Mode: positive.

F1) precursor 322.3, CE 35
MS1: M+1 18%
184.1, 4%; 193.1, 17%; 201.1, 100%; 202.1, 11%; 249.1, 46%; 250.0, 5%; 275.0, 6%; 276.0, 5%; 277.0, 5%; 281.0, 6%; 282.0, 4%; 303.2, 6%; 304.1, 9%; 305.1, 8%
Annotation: Tentative composition C17H40NO4+. This spectrum alone may not be enough to confirm it. Elutes at 613 s.

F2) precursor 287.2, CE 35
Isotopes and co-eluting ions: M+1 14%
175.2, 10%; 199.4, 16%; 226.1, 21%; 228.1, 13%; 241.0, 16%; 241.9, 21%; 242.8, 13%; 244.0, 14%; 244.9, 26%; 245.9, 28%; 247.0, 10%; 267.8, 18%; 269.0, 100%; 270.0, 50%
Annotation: Tentative composition C18H23O3+. This spectrum alone may not be enough to confirm it. Elutes at 625 s.

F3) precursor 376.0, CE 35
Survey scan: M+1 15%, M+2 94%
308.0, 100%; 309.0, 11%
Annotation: Tentative composition C15H17Cl3N3O2+. This scan alone may not settle the call. Elutes at 634 s.

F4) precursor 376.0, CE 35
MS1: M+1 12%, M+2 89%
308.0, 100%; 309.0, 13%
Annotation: C15H16Cl3N3O2, seen as [M+H]+; assigned to Prochloraz, CCCN(CCOc1c(Cl)cc(Cl)cc1Cl)C(=O)n1ccnc1. This scan alone may not settle the call. Estimated probability 0.91. Elutes at 681 s.
Ranked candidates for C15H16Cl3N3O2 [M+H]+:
- Prochloraz, CCCN(CCOc1c(Cl)cc(Cl)cc1Cl)C(=O)n1ccnc1: 0.91
- none of these: 0.09

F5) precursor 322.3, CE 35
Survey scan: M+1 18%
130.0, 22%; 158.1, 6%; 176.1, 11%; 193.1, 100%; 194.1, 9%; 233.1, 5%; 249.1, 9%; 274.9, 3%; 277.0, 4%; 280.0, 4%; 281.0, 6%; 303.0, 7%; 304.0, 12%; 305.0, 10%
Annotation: Tentative composition C17H40NO4+. This spectrum alone may not be enough to confirm it. Elutes at 713 s.

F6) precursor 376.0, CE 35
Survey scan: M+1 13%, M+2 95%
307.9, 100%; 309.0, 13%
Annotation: The ion is C15H17Cl3N3O2+. This scan alone may not settle the call. Elutes at 756 s.

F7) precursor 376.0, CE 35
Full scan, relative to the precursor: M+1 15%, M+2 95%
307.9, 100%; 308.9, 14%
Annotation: The ion is C15H17Cl3N3O2+. This scan alone may not settle the call. Elutes at 773 s.

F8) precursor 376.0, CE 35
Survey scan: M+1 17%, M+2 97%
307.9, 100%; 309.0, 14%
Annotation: The ion is C15H17Cl3N3O2+. This scan alone may not settle the call. Elutes at 813 s.

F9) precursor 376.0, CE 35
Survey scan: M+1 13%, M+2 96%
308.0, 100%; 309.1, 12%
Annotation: Tentative composition C15H17Cl3N3O2+. This scan alone may not settle the call. Elutes at 870 s.

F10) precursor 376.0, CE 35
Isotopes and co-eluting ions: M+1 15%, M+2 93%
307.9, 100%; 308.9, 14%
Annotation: Tentative composition C15H17Cl3N3O2+. This scan alone may not settle the call. Elutes at 905 s.

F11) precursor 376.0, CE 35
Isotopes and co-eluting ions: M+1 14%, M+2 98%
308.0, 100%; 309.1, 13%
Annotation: Tentative composition C15H17Cl3N3O2+. This scan alone may not settle the call. Elutes at 950 s.

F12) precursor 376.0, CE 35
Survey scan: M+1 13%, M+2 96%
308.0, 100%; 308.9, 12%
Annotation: Tentative composition C15H17Cl3N3O2+. This scan alone may not settle the call. Elutes at 991 s.

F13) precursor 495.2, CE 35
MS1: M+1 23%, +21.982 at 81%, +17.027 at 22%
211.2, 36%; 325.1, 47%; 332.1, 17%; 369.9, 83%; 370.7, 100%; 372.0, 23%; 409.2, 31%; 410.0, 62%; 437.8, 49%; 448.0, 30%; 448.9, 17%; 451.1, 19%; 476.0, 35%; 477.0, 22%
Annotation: Tentative composition C23H36NaO10+. This spectrum alone may not be enough to confirm it. Elutes at 995 s.

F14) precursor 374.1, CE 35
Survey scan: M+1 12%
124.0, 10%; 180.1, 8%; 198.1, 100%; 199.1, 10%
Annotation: Tentative composition C15H20NO10+. This spectrum alone may not be enough to confirm it. Elutes at 1038 s.

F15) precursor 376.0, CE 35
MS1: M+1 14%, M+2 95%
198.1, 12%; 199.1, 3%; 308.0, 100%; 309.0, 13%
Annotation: C15H16Cl3N3O2, seen as [M+H]+; assigned to Prochloraz, CCCN(CCOc1c(Cl)cc(Cl)cc1Cl)C(=O)n1ccnc1. This scan alone may not settle the call. Estimated probability 0.91. Elutes at 1043 s.
Ranked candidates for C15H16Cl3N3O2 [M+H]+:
- Prochloraz, CCCN(CCOc1c(Cl)cc(Cl)cc1Cl)C(=O)n1ccnc1: 0.91
- none of these: 0.09

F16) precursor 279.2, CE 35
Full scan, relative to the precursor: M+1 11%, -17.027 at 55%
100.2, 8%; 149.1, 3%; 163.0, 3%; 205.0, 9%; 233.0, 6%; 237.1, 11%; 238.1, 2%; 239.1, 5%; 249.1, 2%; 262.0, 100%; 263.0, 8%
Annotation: Tentative composition C11H23N2O6+. This spectrum alone may not be enough to confirm it. Elutes at 1130 s.

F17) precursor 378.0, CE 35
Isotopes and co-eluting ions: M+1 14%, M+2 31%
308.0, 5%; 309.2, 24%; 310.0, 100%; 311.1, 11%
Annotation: Tentative composition C15H17Cl3N3O2+. What was isolated is the M+2 isotope of that ion. Elutes at 1260 s.

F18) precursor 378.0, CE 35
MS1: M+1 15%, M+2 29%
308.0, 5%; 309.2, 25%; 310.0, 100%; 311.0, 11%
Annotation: Tentative composition C15H17Cl3N3O2+. What was isolated is the M+2 isotope of that ion. Elutes at 1322 s.

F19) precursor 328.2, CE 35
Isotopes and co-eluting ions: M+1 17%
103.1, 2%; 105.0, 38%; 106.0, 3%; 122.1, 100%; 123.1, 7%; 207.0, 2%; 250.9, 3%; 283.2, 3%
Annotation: Tentative composition C18H34NO4+. This spectrum alone may not be enough to confirm it. Elutes at 1332 s.

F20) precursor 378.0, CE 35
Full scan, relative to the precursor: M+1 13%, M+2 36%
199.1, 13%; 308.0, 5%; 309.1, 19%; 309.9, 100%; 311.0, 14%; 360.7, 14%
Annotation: Tentative composition C15H17Cl3N3O2+. What was isolated is the M+2 isotope of that ion. Elutes at 1377 s.

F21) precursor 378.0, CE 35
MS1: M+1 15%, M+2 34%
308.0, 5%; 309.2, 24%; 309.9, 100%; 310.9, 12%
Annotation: Tentative composition C15H17Cl3N3O2+. What was isolated is the M+2 isotope of that ion. Elutes at 1405 s.

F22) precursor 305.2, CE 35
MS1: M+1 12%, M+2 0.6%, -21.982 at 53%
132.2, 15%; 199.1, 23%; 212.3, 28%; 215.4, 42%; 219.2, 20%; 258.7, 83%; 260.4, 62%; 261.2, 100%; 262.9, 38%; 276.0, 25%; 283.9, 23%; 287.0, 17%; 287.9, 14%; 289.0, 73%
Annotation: Tentative composition C12H26NaO7+. This spectrum alone may not be enough to confirm it. Elutes at 1438 s.

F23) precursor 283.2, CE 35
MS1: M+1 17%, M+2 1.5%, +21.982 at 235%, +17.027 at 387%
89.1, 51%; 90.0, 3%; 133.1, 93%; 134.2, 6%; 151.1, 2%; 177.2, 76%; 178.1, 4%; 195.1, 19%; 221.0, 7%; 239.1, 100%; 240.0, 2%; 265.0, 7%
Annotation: Tentative composition C12H27O7+. This spectrum alone may not be enough to confirm it. Elutes at 1439 s.

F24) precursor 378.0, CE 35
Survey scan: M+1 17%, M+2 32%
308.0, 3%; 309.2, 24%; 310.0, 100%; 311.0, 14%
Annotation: Tentative composition C15H17Cl3N3O2+. What was isolated is the M+2 isotope of that ion. Elutes at 1450 s.

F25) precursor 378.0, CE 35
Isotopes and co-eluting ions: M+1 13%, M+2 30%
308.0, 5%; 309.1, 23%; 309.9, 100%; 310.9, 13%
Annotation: Tentative composition C15H17Cl3N3O2+. What was isolated is the M+2 isotope of that ion. Elutes at 1585 s.

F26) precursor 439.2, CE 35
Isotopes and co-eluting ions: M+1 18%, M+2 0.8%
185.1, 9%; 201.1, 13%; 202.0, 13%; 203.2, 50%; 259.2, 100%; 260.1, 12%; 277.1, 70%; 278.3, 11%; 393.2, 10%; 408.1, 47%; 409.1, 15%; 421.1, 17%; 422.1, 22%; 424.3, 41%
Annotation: Tentative composition C21H27O10+. This spectrum alone may not be enough to confirm it. Elutes at 1611 s.

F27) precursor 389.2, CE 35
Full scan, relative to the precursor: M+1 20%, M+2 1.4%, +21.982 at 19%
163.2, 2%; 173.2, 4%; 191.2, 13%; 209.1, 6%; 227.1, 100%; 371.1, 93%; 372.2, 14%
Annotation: Tentative composition C19H33O8+. This spectrum alone may not be enough to confirm it. Elutes at 1684 s.

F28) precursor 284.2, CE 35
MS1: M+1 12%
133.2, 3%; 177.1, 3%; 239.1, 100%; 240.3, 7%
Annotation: Tentative composition C12H30NO6+. This spectrum alone may not be enough to confirm it. Elutes at 1696 s.

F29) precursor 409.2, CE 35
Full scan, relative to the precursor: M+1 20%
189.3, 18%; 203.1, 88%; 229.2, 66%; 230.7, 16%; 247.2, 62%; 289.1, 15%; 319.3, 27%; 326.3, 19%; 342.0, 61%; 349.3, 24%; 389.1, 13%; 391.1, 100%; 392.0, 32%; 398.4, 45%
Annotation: Tentative composition C21H29O8+. This spectrum alone may not be enough to confirm it. Elutes at 1737 s.

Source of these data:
Organism listed for the study: Lotus japonicus
Acquired on: LTQ-FT (Thermo Fisher Scientific)
Sample: tissue: stem; organism: Lotus japonicus; ecotype: MG-20
Project: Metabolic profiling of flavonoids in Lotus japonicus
